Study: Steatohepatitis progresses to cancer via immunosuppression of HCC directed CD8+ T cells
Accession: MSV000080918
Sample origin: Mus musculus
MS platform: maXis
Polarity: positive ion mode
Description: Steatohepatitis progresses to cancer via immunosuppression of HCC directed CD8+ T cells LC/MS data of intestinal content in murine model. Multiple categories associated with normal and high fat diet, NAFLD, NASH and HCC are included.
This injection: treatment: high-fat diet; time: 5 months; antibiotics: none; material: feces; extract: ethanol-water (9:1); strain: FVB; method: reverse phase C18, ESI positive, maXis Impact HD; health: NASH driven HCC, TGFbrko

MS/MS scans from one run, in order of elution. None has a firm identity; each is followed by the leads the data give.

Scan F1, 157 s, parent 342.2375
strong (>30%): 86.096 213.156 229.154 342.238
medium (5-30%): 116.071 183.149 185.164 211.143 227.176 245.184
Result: [M+H]+ of C17H31N3O4; a weak lead is diprotin A, CCC(C)C(N)C(=O)N1CCCC1C(=O)NC(C(=O)O)C(C)CC or something close to it.
Structure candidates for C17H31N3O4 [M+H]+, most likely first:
- diprotin A, CCC(C)C(N)C(=O)N1CCCC1C(=O)NC(C(=O)O)C(C)CC 0.15
- none of these 0.85
Peak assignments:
- 86.096 C5H12N+
- 116.071 C5H10NO2+
- 183.149 C10H19N2O+
- 185.164 C10H21N2O+
- 211.143 C11H19N2O2+
- 227.176 C12H23N2O2+
- 229.154 C11H21N2O3+
- 245.184 C12H25N2O3+ loss of C5H7NO
- 342.238 C17H32N3O4+ precursor

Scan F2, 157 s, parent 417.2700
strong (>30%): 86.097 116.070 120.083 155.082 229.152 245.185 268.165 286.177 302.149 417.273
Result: Best ion formula, uncertain: C19H37N4O6+.
Peak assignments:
- 86.097 C5H12N+
- 116.070 C5H10NO2+
- 155.082 C7H11N2O2+
- 245.185 C12H25N2O3+
- 268.165 C13H22N3O3+
- 417.273 C19H37N4O6+ precursor

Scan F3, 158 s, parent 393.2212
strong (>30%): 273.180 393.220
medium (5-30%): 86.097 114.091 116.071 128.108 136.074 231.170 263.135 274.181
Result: Neutral losses: C6H10O5 to 231.170. Low-mass fragments fit 128.108 C7H14NO+, 116.071 C5H10NO2+, 86.097 C5H12N+. Often a marker: 86.097 (leucine or isoleucine immonium); isomers are possible.

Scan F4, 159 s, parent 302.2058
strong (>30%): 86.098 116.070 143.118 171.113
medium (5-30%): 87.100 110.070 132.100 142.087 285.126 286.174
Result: Likely formula C14H27N3O4 ([M+H]+, ion C14H28N3O4+). A better scan would help confirm this.
Structure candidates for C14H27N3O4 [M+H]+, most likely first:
- Gly-Leu-Ile, CCC(C)C(NC(=O)C(CC(C)C)NC(=O)CN)C(=O)O 0.06
- Gly-Leu-Leu, CC(C)CC(NC(=O)C(CC(C)C)NC(=O)CN)C(=O)O 0.05
- CC(C)CC(N)C(=O)NCC(=O)NC(CC(C)C)C(=O)O 0.04
- Gly-Ile-Leu, CCC(C)C(NC(=O)CN)C(=O)NC(CC(C)C)C(=O)O 0.04
- Gly-Ile-Ile, CCC(C)C(NC(=O)C(NC(=O)CN)C(C)CC)C(=O)O 0.04
- none of these 0.77
Peak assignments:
- 110.070 C5H8N3+
- 116.070 C5H10NO2+
- 142.087 C7H12NO2+
- 143.118 C7H15N2O+
- 171.113 C8H15N2O2+
- 286.174 C13H24N3O4+ loss of CH4

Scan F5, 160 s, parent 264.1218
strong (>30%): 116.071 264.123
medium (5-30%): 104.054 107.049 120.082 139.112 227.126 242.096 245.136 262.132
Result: Likely formula C14H17NO4 ([M+H]+, ion C14H18NO4+).
Peak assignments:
- 107.049 C7H7O+
- 116.071 C5H10NO2+
- 120.082 C8H10N+
- 139.112 C9H15O+
- 264.123 C14H18NO4+ precursor

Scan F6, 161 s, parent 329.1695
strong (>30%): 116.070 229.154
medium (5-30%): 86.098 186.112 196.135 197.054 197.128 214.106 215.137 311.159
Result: Likely formula C15H24N2O6 ([M+H]+, ion C15H25N2O6+). Class: Carboxylic acids and derivatives.
Peak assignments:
- 116.070 C5H10NO2+
- 186.112 C9H16NO3+
- 197.054 C8H9N2O4+
- 197.128 C10H17N2O2+
- 214.106 C10H16NO4+
- 229.154 C11H21N2O3+
- 311.159 C15H23N2O5+ loss of H2O

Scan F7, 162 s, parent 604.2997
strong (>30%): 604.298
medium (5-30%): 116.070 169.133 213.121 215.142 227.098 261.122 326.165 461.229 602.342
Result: [M+H]+ of C29H41N5O9; a weak lead is beta-casochemotide-1, CC(C)C(NC(=O)C1CCCN1C(=O)C(N)Cc1ccc(O)cc1)C(=O)NC(CCC(=O)O)C(=O)N1CCCC1C(=O)O or something close to it. A better scan would help confirm this.
Structure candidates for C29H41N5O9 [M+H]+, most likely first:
- beta-casochemotide-1, CC(C)C(NC(=O)C1CCCN1C(=O)C(N)Cc1ccc(O)cc1)C(=O)NC(CCC(=O)O)C(=O)N1CCCC1C(=O)O 0.51
- none of these 0.49
Peak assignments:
- 116.070 C5H10NO2+
- 169.133 C9H17N2O+
- 213.121 C5H17N4O5+
- 215.142 C15H19O+
- 227.098 C5H15N4O6+
- 261.122 C14H17N2O3+
- 461.229 C24H33N2O7+
- 604.298 C29H42N5O9+ precursor

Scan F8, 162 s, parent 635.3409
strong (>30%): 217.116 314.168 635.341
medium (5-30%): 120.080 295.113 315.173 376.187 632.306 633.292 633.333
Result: Best ion formula, uncertain: C30H47N6O9+. A better scan would help confirm this.
Peak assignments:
- 120.080 C8H10N+
- 314.168 C9H24N5O7+
- 376.187 C19H26N3O5+
- 635.341 C30H47N6O9+ precursor

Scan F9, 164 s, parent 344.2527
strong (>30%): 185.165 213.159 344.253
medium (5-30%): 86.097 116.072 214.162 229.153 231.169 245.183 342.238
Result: [M+H]+ of C17H33N3O4; a weak lead is Ile-Val-Leu, CCC(C)C(N)C(=O)NC(C(=O)NC(CC(C)C)C(=O)O)C(C)C or something close to it. Class: Polypeptides.
Peak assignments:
- 86.097 C5H12N+
- 185.165 C10H21N2O+
- 213.159 C11H21N2O2+
- 229.153 C11H21N2O3+
- 231.169 C11H23N2O3+
- 344.253 C17H34N3O4+ precursor

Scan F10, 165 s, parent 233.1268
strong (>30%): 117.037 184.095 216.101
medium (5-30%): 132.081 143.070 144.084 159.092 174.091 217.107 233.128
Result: [M+H]+ of C13H16N2O2, probably Tryptophan ethyl ester, CCOC(=O)C(N)Cc1c[nH]c2ccccc12. Class: Carboxylic acids and derivatives. A better scan would help confirm this.
Structure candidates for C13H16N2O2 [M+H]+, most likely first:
- Tryptophan ethyl ester, CCOC(=O)C(N)Cc1c[nH]c2ccccc12 0.79
- none of these 0.21
Peak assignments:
- 132.081 C9H10N+ (*Cc1c[nH]c2ccccc12)
- 159.092 C10H11N2+ tryptophan immonium
- 174.091 C11H12NO+ loss of C2H5NO
- 216.101 C13H14NO2+ loss of NH3
- 233.128 C13H17N2O2+ precursor

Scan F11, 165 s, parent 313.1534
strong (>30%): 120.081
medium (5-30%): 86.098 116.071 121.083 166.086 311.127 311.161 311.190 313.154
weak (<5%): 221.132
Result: [M+H]+ of C18H20N2O3; a weak lead is Phe-Phe, NC(Cc1ccccc1)C(=O)NC(Cc1ccccc1)C(=O)O or something close to it. Class: Carboxylic acids and derivatives.
Structure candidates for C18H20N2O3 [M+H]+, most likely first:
- Phe-Phe, NC(Cc1ccccc1)C(=O)NC(Cc1ccccc1)C(=O)O 0.58
- Cc1ccc(NC(=O)NC(Cc2ccccc2)C(=O)O)cc1C 0.04
- none of these 0.38
Peak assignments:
- 116.071 C5H10NO2+
- 120.081 C8H10N+
- 166.086 C9H12NO2+
- 221.132 C17H17+ loss of CH4N2O3
- 313.154 C18H21N2O3+ precursor

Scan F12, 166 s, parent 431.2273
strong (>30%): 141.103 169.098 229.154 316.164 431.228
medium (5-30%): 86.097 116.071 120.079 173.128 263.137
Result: Best ion formula, uncertain: C22H31N4O5+.
Peak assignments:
- 86.097 C5H12N+
- 116.071 C5H10NO2+
- 120.079 C8H10N+
- 141.103 C7H13N2O+
- 169.098 C8H13N2O2+
- 173.128 C8H17N2O2+
- 229.154 C11H21N2O3+
- 316.164 C17H22N3O3+
- 431.228 C22H31N4O5+ precursor

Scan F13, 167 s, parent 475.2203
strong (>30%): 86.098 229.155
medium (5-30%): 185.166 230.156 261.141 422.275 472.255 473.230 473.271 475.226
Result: Likely formula C20H34N4O7S ([M+H]+, ion C20H35N4O7S+). A better scan would help confirm this.
Structure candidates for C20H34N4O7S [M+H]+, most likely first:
- CCC(C)C(NC(=O)C1CCCN1C(=O)C(CCSC)NC(=O)C(N)CC(=O)O)C(=O)O (in silico) 0.08
- CSCCC(NC(=O)C(N)CC(=O)O)C(=O)N1CCCC1C(=O)NC(CC(C)C)C(=O)O (in silico) 0.03
- none of these 0.89
Peak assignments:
- 229.155 C11H21N2O3+
- 261.141 C15H21N2S+
- 475.226 C20H35N4O7S+ precursor

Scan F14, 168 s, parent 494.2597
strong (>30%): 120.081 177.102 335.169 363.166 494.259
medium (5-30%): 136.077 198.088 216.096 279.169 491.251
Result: Likely formula C23H35N5O7 ([M+H]+, ion C23H36N5O7+). Class: Polypeptides.
Peak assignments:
- 120.081 C8H10N+
- 177.102 C10H13N2O+
- 216.096 C8H14N3O4+
- 363.166 C17H23N4O5+
- 494.259 C23H36N5O7+ precursor

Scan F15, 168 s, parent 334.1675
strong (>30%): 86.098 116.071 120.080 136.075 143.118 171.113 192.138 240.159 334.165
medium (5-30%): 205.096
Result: Ion formula C15H28NO5S+; adduct and structure open. A better scan would help confirm this.

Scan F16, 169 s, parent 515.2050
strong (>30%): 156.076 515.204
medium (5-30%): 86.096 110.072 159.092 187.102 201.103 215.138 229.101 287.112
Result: Low-mass fragments fit 86.096 C5H12N+. Often a marker: 86.096 (leucine or isoleucine immonium); isomers are possible.

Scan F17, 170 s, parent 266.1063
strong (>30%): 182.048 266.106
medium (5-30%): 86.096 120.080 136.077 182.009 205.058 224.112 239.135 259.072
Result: Best ion formula, uncertain: C11H16N5OS+.
Structure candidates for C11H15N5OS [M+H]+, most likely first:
- CSc1nc(NCC=C(C)CO)c2[nH]cnc2n1 0.48
- none of these 0.52
Peak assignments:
- 86.096 C5H12N+
- 120.080 C8H10N+
- 182.048 C6H8N5S+ loss of C5H8O
- 266.106 C11H16N5OS+ precursor

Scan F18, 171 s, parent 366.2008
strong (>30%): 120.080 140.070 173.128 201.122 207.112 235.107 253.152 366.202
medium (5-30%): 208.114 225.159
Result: [M+H]+ of C18H27N3O5; a weak lead is Ser-Phe-Leu, CC(C)CC(NC(=O)C(Cc1ccccc1)NC(=O)C(N)CO)C(=O)O or something close to it. Class: Polypeptides.
Structure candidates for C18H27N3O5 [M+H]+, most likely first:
- Ser-Phe-Leu, CC(C)CC(NC(=O)C(Cc1ccccc1)NC(=O)C(N)CO)C(=O)O 0.18
- Ser-Phe-Ile, CCC(C)C(NC(=O)C(Cc1ccccc1)NC(=O)C(N)CO)C(=O)O 0.13
- none of these 0.69
Peak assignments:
- 120.080 C8H10N+
- 140.070 C7H10NO2+
- 173.128 C8H17N2O2+
- 201.122 C9H17N2O3+
- 207.112 C11H15N2O2+
- 225.159 C12H21N2O2+
- 235.107 C12H15N2O3+
- 253.152 C13H21N2O3+
- 366.202 C18H28N3O5+ precursor

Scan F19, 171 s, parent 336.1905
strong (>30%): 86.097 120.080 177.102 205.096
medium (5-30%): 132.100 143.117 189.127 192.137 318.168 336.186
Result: Likely formula C17H25N3O4 ([M+H]+, ion C17H26N3O4+).
Structure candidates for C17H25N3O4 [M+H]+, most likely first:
- Phe-Gly-Leu, CC(C)CC(NC(=O)CNC(=O)C(N)Cc1ccccc1)C(=O)O 0.19
- Gly-Phe-Leu, CC(C)CC(NC(=O)C(Cc1ccccc1)NC(=O)CN)C(=O)O 0.17
- Leu-Gly-Phe, CC(C)CC(N)C(=O)NCC(=O)NC(Cc1ccccc1)C(=O)O 0.07
- Gly-Leu-Phe, CC(C)CC(NC(=O)CN)C(=O)NC(Cc1ccccc1)C(=O)O 0.05
- Phe-Gly-Ile, CCC(C)C(NC(=O)CNC(=O)C(N)Cc1ccccc1)C(=O)O 0.05
- none of these 0.47
Peak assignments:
- 86.097 C5H12N+
- 120.080 C8H10N+
- 143.117 C7H15N2O+
- 177.102 C10H13N2O+
- 189.127 C13H17O+
- 192.137 C12H18NO+
- 205.096 C11H13N2O2+

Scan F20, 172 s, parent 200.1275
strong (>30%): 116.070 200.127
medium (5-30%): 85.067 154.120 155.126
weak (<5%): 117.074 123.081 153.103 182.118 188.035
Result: Likely formula C10H17NO3 ([M+H]+, ion C10H18NO3+). A better scan would help confirm this.
Peak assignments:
- 116.070 C5H10NO2+ loss of C5H8O
- 182.118 C10H16NO2+ loss of H2O
- 200.127 C10H18NO3+ precursor

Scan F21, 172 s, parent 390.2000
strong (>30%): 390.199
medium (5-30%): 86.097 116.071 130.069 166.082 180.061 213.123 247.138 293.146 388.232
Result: Low-mass fragments fit 116.071 C5H10NO2+, 86.097 C5H12N+. Often a marker: 86.097 (leucine or isoleucine immonium); isomers are possible.

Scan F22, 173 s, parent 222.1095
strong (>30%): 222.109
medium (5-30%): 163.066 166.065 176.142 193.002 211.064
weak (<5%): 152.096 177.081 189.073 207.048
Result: Ion formula C10H17NNaO3+; adduct and structure open. Another ion of the same compound would help confirm this.

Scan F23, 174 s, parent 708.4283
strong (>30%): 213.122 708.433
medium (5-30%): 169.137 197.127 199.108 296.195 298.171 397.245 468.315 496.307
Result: [M+H]+ of C34H57N7O9; probably CC(C)C(NC(=O)C(NC(=O)C1CCCN1C(=O)C(N)C(C)O)C(C)C)C(=O)NC(C(=O)N1CCCC1C(=O)N1CCCC1C(=O)O)C(C)C or a near isomer. Class: Polypeptides. A better scan would help confirm this.
Structure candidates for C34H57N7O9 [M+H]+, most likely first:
- CC(C)C(NC(=O)C(NC(=O)C1CCCN1C(=O)C(N)C(C)O)C(C)C)C(=O)NC(C(=O)N1CCCC1C(=O)N1CCCC1C(=O)O)C(C)C 0.73
- none of these 0.27
Peak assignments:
- 199.108 C9H15N2O3+
- 296.195 C15H26N3O3+
- 298.171 C9H24N5O6+
- 708.433 C34H58N7O9+ precursor

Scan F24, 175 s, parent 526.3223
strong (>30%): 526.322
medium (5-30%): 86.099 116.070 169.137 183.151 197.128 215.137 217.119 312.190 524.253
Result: Best ion formula, uncertain: C25H44N5O7+.
Peak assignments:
- 116.070 C5H10NO2+
- 197.128 C10H17N2O2+
- 217.119 C9H17N2O4+
- 526.322 C25H44N5O7+ precursor

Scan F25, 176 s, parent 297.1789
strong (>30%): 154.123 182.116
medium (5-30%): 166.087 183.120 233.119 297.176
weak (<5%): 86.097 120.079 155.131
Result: Likely formula C15H24N2O4 ([M+H]+, ion C15H25N2O4+).
Peak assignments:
- 154.123 C9H16NO+
- 166.087 C9H12NO2+
- 182.116 C10H16NO2+
- 233.119 C14H17O3+ loss of CH8N2O

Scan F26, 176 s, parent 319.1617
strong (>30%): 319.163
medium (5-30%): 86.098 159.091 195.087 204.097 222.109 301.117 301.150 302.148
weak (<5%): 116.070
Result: Best ion formula, uncertain: C15H24N2NaO4+.
Peak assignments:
- 116.070 C5H10NO2+
- 159.091 C10H11N2+
- 222.109 C10H17NNaO3+ loss of C5H7NO
- 301.150 C15H22N2NaO3+ loss of H2O
- 319.163 C15H24N2NaO4+ precursor

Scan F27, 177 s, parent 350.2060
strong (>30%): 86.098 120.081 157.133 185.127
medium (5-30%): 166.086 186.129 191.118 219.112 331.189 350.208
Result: [M+H]+ of C18H27N3O4; a weak lead is Ala-Leu-Phe, CC(C)CC(NC(=O)C(C)N)C(=O)NC(Cc1ccccc1)C(=O)O or something close to it.
Structure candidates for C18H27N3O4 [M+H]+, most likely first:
- Ala-Leu-Phe, CC(C)CC(NC(=O)C(C)N)C(=O)NC(Cc1ccccc1)C(=O)O 0.40
- Ala-Ile-Phe, CCC(C)C(NC(=O)C(C)N)C(=O)NC(Cc1ccccc1)C(=O)O 0.04
- Ala-Phe-Leu, CC(C)CC(NC(=O)C(Cc1ccccc1)NC(=O)C(C)N)C(=O)O 0.03
- none of these 0.53
Peak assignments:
- 120.081 C8H10N+
- 157.133 C8H17N2O+
- 166.086 C9H12NO2+
- 185.127 C9H17N2O2+
- 191.118 C11H15N2O+
- 219.112 C12H15N2O2+
- 350.208 C18H28N3O4+ precursor

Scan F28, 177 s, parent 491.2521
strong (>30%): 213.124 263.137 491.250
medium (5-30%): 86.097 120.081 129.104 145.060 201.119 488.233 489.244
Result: Low-mass fragments fit 145.060 C5H9N2O3+, 120.081 C8H10N+, 86.097 C5H12N+. Often a marker: 120.081 (phenylalanine immonium); isomers are possible. Formula candidates: C29H35N2O5+ (74% of fragment height).

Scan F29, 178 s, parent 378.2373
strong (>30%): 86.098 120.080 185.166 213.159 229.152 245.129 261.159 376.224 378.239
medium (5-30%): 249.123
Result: Best ion formula, uncertain: C20H32N3O4+.
Structure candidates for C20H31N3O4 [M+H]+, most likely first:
- Phe-Leu-Val, CC(C)CC(NC(=O)C(N)Cc1ccccc1)C(=O)NC(C(=O)O)C(C)C 0.05
- Phe-Ile-Val, CCC(C)C(NC(=O)C(N)Cc1ccccc1)C(=O)NC(C(=O)O)C(C)C 0.05
- Leu-Phe-Val, CC(C)CC(N)C(=O)NC(Cc1ccccc1)C(=O)NC(C(=O)O)C(C)C 0.03
- none of these 0.87
Peak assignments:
- 86.098 C5H12N+
- 120.080 C8H10N+
- 213.159 C11H21N2O2+
- 245.129 C14H17N2O2+
- 249.123 C13H17N2O3+
- 261.159 C15H21N2O2+
- 378.239 C20H32N3O4+ precursor

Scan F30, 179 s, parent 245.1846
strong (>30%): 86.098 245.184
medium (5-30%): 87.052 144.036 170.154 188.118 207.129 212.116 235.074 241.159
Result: Likely formula C12H24N2O3 ([M+H]+, ion C12H25N2O3+). Much of the strong signal is not assigned to this ion.

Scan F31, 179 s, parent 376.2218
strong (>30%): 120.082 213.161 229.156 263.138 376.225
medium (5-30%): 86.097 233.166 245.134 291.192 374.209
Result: Best ion formula, uncertain: C20H30N3O4+.
Structure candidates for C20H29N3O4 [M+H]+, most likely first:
- Phe-Pro-Ile, CCC(C)C(NC(=O)C1CCCN1C(=O)C(N)Cc1ccccc1)C(=O)O 0.17
- Leu-Phe-Pro, CC(C)CC(N)C(=O)NC(Cc1ccccc1)C(=O)N1CCCC1C(=O)O 0.05
- Ile-Phe-Pro, CCC(C)C(N)C(=O)NC(Cc1ccccc1)C(=O)N1CCCC1C(=O)O 0.03
- none of these 0.75
Peak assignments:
- 86.097 C5H12N+
- 120.082 C8H10N+
- 213.161 C11H21N2O2+
- 233.166 C14H21N2O+
- 245.134 C19H17+
- 263.138 C14H19N2O3+
- 376.225 C20H30N3O4+ precursor

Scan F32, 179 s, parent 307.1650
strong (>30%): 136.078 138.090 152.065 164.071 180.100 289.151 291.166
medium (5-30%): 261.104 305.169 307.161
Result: Best ion formula, uncertain: C16H23N2O4+.

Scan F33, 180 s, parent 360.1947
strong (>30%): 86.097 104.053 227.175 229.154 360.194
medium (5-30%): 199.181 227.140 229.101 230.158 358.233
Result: Best ion formula, uncertain: C16H30N3O4S+.
Structure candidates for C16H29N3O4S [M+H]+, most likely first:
- Met-Pro-Ile, CCC(C)C(NC(=O)C1CCCN1C(=O)C(N)CCSC)C(=O)O 0.06
- Met-Pro-Leu, CSCCC(N)C(=O)N1CCCC1C(=O)NC(CC(C)C)C(=O)O 0.04
- none of these 0.90
Peak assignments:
- 86.097 C5H12N+
- 104.053 C4H10NS+
- 199.181 C11H23N2O+
- 227.140 C11H19N2O3+
- 227.175 C12H23N2O2+
- 229.101 C10H17N2O2S+
- 229.154 C11H21N2O3+
- 360.194 C16H30N3O4S+ precursor

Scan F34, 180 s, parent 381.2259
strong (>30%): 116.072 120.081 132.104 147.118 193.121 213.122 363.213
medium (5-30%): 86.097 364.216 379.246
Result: Low-mass fragments fit 120.081 C8H10N+, 86.097 C5H12N+. Often a marker: 120.081 (phenylalanine immonium), 86.097 (leucine or isoleucine immonium); isomers are possible.
